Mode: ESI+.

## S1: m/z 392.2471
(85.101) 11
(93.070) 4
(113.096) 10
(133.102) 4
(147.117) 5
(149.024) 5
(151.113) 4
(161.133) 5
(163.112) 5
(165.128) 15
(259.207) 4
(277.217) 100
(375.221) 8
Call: Tentative formulas, best first: C19H38NO5S+ 0.59; C22H35ClN3O+ 0.40. If right, neutral C19H37NO5S, [M+H]+. If C19H38NO5S+: peaks explained: 375.221 C19H35O5S+, 277.217 C18H29O2+, 165.128 C11H17O+, 163.112 C11H15O+, 161.133 C12H17+, 151.113 C10H15O+, 149.024 C8H5O3+, 147.117 C11H15+, 133.102 C10H13+, 113.096 C7H13O+, 93.070 C7H9+, 85.101 C6H13+. Eluted at 10.5 min.

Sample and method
Sample origin: Roseburia hominis
Instrument: Q Exactive
Study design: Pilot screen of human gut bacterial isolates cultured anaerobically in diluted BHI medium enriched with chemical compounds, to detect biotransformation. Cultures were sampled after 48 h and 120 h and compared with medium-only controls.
Time: 120 h
Medium: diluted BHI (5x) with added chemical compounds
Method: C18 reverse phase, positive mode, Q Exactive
Setting: anaerobic culture
Extract: methanol-water (1:1)
Dataset: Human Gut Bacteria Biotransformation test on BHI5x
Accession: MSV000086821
